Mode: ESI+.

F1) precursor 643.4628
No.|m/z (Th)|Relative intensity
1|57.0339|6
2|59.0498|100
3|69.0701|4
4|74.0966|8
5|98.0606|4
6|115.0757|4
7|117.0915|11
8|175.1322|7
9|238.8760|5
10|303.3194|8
By mass alone: 117.0915 C6H13O2+, 74.0966 C4H12N+, 57.0339 C3H5O+. RT = 499 s

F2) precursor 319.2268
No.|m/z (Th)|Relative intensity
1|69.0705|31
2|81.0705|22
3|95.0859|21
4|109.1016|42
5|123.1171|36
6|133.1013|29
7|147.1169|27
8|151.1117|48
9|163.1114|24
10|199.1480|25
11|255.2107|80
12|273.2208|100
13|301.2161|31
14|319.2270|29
Precursor loses H2O to 301.2161, CH2O2 to 273.2208, CH2O2 + H2O to 255.2107. Ion C20H31O3+, likely [M+H]+ of C20H30O3; structure open. Likely class: Prenol lipids. (p = 0.81). RT = 499 s.
Ranked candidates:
- Isosteviol, CC12CCC3C(CCC4C(C)(C(=O)O)CCCC34C)(CC1=O)C2 as [M+H]+ 0.12
- Steviol, C=C1CC23CCC4C(C)(C(=O)O)CCCC4(C)C2CCC1(O)C3 as [M+H]+ 0.09
- C=C1CCC2C(C)(C(=O)O)CCCC2(C)C1CCC(=CCO)CO as [M+H-H2O]+ 0.07
- CC(C)C1=CC2(O)CCC3C(C)(C)CCCC34C(=O)OC24CC1 as [M+H]+ 0.05
- not listed 0.67

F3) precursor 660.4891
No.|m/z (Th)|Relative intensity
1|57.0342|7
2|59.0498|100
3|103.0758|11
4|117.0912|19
Assigned ions: 117.0912 C6H13O2+, 103.0758 C5H11O2+, 59.0498 C3H7O+, 57.0342 C3H5O+. Best ion formula, uncertain: C32H70NO12+. (p = 0.66). RT = 501 s.
Ranked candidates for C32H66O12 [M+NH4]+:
- CC(O)COC(C)COC(C)COC(C)COC(C)COC(C)COC(C)COC(C)COC(C)COC(C)COCCO (in silico) 0.10
- CCOCC(O)COC(C)COC(C)COC(C)COC(C)COC(C)COC(C)COC(C)COC(C)COC(C)CO 0.08
- CC(CO)OCC(C)OCC(C)OCC(C)OCC(C)OCC(C)OCC(C)OCC(C)OCC(C)OCC(C)OCCO (in silico) 0.04
- not listed 0.78

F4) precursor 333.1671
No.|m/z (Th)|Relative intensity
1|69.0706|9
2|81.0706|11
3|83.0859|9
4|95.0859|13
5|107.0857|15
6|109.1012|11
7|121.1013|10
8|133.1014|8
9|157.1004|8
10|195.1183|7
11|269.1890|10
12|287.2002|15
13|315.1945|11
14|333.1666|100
Assigned ions: 109.1012 C8H13+, 107.0857 C8H11+, 95.0859 C7H11+. Best ion formula, uncertain: C17H26NaO5+. (p = 0.57). RT = 502 s

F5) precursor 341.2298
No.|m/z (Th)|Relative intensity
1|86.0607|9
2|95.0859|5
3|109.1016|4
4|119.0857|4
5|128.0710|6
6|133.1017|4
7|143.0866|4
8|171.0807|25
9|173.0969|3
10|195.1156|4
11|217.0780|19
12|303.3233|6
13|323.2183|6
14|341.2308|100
By mass alone: 133.1017 C10H13+, 128.0710 C6H10NO2+, 119.0857 C9H11+, 109.1016 C8H13+, 95.0859 C7H11+, 86.0607 C4H8NO+. RT = 503 s

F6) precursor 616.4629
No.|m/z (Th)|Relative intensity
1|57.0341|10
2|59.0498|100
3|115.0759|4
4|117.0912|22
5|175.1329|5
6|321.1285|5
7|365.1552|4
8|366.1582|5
Fragments: 117.0912 C6H13O2+, 59.0498 C3H7O+. [M+NH4]+ of C30H62O11, probably PPG (10), CC(O)COC(C)COC(C)COC(C)COC(C)COC(C)COC(C)COC(C)COC(C)COC(C)CO. (p = 0.80). RT = 503 s.
Ranked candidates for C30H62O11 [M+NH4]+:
- PPG (10), CC(O)COC(C)COC(C)COC(C)COC(C)COC(C)COC(C)COC(C)COC(C)COC(C)CO 0.80
- CC(O)COC(C)COC(C)COC(C)COC(C)COCC(C)OCC(C)OCC(C)OCC(C)OCC(C)O 0.06
- not listed 0.14

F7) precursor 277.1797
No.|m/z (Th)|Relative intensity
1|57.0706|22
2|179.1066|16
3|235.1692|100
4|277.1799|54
Precursor loses C2H2O to 235.1692. Fragment formulas: 235.1692 C15H23O2+, 57.0706 C4H9+. [M+H]+ of C17H24O3; a weak lead is (2,6-ditert-butyl-4-formylphenyl) acetate, CC(=O)Oc1c(C(C)(C)C)cc(C=O)cc1C(C)(C)C or something close to it. (p = 0.51). RT = 504 s.
Ranked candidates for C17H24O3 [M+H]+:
- (2,6-ditert-butyl-4-formylphenyl) acetate, CC(=O)Oc1c(C(C)(C)C)cc(C=O)cc1C(C)(C)C 0.21
- (2,4-ditert-butyl-6-formylphenyl) acetate, CC(=O)Oc1c(C=O)cc(C(C)(C)C)cc1C(C)(C)C 0.05
- (3,6-ditert-butyl-2-formylphenyl) acetate, CC(=O)Oc1c(C(C)(C)C)ccc(C(C)(C)C)c1C=O 0.03
- CC(=O)OC=C1C=C(C(C)(C)C)C(=O)C(C(C)(C)C)=C1 0.03
- not listed 0.68

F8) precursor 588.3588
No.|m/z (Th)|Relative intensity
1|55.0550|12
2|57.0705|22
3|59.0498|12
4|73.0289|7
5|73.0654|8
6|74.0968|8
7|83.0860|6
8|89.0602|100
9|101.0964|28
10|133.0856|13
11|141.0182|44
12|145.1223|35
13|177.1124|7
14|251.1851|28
Peaks explained: 251.1851 C12H27O5+, 145.1223 C8H17O2+, 141.0182 C6H5O4+, 101.0964 C6H13O+, 89.0602 C4H9O2+, 57.0705 C4H9+. Best ion formula, uncertain: C26H54NO13+. (p = 0.51). RT = 504 s

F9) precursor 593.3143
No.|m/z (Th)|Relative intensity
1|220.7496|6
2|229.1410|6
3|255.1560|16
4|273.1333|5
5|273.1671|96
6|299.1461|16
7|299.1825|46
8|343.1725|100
Unknown. RT = 504 s

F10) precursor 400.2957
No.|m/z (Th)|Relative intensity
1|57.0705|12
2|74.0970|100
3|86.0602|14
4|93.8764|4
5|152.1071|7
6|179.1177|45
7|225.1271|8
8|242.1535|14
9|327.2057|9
Candidate ion formulas, none certain: C24H38N3O2+ 0.85. If right, neutral C24H37N3O2, [M+H]+. Under C24H38N3O2+: assigned ions: 242.1535 C16H20NO+, 179.1177 C10H15N2O+, 86.0602 C4H8NO+, 74.0970 C4H12N+. RT = 506 s

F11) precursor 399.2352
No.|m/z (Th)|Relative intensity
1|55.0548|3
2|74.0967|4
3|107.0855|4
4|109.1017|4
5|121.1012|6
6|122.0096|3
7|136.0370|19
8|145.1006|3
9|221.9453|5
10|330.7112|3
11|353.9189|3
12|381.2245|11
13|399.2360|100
Precursor loses H2O to 381.2245. By mass alone: 121.1012 C9H13+, 109.1017 C8H13+, 107.0855 C8H11+, 74.0967 C4H12N+, 55.0548 C4H7+. RT = 506 s

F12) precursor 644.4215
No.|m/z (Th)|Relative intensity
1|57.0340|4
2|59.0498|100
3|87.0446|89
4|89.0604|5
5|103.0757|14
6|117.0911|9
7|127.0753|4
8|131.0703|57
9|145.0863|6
Main product ions: 131.0703 C6H11O3+, 87.0446 C4H7O2+, 59.0498 C3H7O+. Ion C30H62NO13+, likely [M+NH4]+ of C30H58O13; structure open. (p = 0.86). RT = 507 s

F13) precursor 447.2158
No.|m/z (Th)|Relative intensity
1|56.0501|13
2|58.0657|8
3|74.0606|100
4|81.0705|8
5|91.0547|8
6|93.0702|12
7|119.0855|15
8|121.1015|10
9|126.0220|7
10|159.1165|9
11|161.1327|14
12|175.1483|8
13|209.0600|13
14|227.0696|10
By mass alone: 161.1327 C12H17+, 121.1015 C9H13+, 119.0855 C9H11+, 93.0702 C7H9+, 91.0547 C7H7+, 81.0705 C6H9+, 74.0606 C3H8NO+, 58.0657 C3H8N+. Candidate ion formulas, none certain: C20H35N2O7S+ 0.50. RT = 508 s

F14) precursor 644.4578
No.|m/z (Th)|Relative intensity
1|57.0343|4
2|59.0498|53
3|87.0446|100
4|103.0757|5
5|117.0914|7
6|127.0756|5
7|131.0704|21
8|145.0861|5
Assigned ions: 87.0446 C4H7O2+, 59.0498 C3H7O+. Best ion formula, uncertain: C31H66NO12+. (p = 0.66). RT = 509 s

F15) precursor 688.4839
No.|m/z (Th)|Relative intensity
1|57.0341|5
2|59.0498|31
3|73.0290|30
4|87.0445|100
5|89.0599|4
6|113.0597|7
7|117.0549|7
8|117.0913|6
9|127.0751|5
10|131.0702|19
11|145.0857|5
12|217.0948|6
Fragment formulas: 87.0445 C4H7O2+, 59.0498 C3H7O+. Ion C33H70NO13+, likely [M+NH4]+ of C33H66O13; structure open. (p = 0.86). RT = 509 s.
Ranked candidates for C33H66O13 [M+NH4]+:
- CC(O)COC(C)COC(C)COC(C)COC(C)COC(C)COC(C)COC(C)COC(C)COC(C)COCCC(=O)O 0.16
- CCCCCCCCOCCOCCOCCOCCOCCOCCOCCOCCOCCOCCOCCC(=O)OCC 0.13
- CCCCCCOCCOCCOCCOCCOCCOCCOCCOCCOCCOCCOCCC(=O)OC(C)(C)C 0.07
- CCCCCCCCCCOCCOCCOCCOCCOCCOCCOCCOCCOCCOCCOCCC(=O)O 0.05
- not listed 0.59

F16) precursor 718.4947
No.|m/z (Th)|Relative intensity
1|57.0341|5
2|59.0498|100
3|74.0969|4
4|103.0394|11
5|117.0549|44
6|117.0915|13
Best ion formula, uncertain: C34H72NO14+. (p = 0.57). RT = 509 s

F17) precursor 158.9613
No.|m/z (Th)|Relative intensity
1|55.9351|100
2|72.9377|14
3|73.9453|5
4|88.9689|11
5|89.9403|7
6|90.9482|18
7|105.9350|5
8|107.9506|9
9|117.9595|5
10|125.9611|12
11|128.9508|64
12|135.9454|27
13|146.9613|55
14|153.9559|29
Reads as inorganic or metal-containing ion. (p = 0.80). RT = 510 s

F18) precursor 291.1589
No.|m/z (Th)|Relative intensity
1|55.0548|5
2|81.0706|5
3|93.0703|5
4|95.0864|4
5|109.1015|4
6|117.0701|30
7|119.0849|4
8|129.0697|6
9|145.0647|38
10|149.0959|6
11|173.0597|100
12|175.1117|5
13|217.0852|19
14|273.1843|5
Peaks explained: 173.0597 C11H9O2+, 145.0647 C10H9O+, 117.0701 C9H9+. Ion C17H23O4+, likely [M+H]+ of C17H22O4; structure open. (p = 0.88). RT = 512 s

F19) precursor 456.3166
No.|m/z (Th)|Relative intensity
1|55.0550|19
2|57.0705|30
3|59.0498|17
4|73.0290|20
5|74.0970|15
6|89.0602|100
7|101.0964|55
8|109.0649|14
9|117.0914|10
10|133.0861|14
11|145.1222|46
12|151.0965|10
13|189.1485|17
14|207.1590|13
Fragment formulas: 145.1222 C8H17O2+, 101.0964 C6H13O+, 89.0602 C4H9O2+, 57.0705 C4H9+. Ion C21H46NO9+, likely [M+NH4]+ of C21H42O9; structure open. (p = 0.78). RT = 512 s

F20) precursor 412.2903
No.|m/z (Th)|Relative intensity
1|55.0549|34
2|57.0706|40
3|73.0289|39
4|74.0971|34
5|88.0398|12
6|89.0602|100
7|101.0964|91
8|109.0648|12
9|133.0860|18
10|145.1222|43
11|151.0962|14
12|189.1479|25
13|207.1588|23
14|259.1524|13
Fragment formulas: 145.1222 C8H17O2+, 101.0964 C6H13O+, 89.0602 C4H9O2+. Best ion formula, uncertain: C19H42NO8+. (p = 0.66). RT = 513 s

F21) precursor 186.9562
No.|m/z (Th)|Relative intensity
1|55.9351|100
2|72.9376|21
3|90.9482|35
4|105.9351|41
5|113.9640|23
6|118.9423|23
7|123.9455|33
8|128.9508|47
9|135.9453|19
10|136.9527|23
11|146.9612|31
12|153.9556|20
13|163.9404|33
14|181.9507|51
Reads as inorganic or metal-containing ion. (p = 0.80). RT = 513 s

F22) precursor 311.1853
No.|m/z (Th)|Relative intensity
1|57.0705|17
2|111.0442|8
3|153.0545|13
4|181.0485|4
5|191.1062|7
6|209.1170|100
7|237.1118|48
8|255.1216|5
Fragments: 237.1118 C13H17O4+, 209.1170 C12H17O3+, 57.0705 C4H9+. Ion C17H27O5+, likely [M+H]+ of C17H26O5; structure open. (p = 0.89). RT = 513 s

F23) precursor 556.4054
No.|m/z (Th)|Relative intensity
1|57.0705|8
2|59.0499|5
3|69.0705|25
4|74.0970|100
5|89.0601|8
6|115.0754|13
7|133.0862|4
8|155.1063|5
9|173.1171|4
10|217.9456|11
Candidate ion formulas, none certain: C27H58NO10+ 0.72. Under C27H58NO10+: fragments: 115.0754 C6H11O2+, 89.0601 C4H9O2+, 69.0705 C5H9+, 57.0705 C4H9+. RT = 515 s

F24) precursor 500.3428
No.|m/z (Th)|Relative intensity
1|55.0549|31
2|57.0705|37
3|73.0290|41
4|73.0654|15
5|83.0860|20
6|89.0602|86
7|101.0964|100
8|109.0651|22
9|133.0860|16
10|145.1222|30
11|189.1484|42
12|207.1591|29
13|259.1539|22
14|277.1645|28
Assigned ions: 189.1484 C10H21O3+, 101.0964 C6H13O+, 89.0602 C4H9O2+. Ion C23H50NO10+, likely [M+NH4]+ of C23H46O10; structure open. (p = 0.81). RT = 516 s

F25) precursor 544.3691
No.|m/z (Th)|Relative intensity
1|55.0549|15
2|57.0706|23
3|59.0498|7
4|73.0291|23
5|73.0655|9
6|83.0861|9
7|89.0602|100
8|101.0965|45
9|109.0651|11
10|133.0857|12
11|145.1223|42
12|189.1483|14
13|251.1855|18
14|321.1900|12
Main product ions: 145.1223 C8H17O2+, 101.0965 C6H13O+, 89.0602 C4H9O2+, 73.0291 C3H5O2+. Ion C25H54NO11+, likely [M+NH4]+ of C25H50O11; structure open. (p = 0.81). RT = 516 s

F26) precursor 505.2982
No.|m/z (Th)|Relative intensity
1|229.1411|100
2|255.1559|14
Ion C23H46NaO10+, likely [M+Na]+ of C23H46O10; structure open. This ion alone may not settle the call. (p = 0.75). RT = 516 s

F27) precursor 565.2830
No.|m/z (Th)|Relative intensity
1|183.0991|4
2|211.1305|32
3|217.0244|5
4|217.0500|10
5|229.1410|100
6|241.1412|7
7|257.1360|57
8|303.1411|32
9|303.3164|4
Ion C24H46NaO13+, likely [M+Na]+ of C24H46O13; structure open. This ion alone may not settle the call. (p = 0.78). RT = 516 s

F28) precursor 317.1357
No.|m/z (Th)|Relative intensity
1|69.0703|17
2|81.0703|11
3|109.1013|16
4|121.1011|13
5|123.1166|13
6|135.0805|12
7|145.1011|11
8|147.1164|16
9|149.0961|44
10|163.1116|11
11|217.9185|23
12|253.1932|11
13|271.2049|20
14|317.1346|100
By mass alone: 163.1116 C11H15O+, 149.0961 C10H13O+, 135.0805 C9H11O+, 123.1166 C9H15+, 121.1011 C9H13+, 109.1013 C8H13+, 81.0703 C6H9+, 69.0703 C5H9+. RT = 517 s

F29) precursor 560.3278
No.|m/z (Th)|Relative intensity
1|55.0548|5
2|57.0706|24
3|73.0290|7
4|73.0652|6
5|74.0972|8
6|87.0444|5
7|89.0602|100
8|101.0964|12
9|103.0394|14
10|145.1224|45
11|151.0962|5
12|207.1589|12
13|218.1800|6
Ion C24H50NO13+, likely [M+NH4]+ of C24H46O13; structure open. (p = 0.83). RT = 517 s

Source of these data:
Source given for the study: environmental samples
Instrument: Q Exactive HF
Preparation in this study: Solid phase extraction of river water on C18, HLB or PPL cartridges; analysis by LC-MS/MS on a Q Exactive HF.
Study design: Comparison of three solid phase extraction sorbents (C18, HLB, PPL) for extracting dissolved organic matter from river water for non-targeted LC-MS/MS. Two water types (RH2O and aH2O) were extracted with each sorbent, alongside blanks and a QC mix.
Extract: HLB solid phase extraction
Material: river water dissolved organic matter
Title: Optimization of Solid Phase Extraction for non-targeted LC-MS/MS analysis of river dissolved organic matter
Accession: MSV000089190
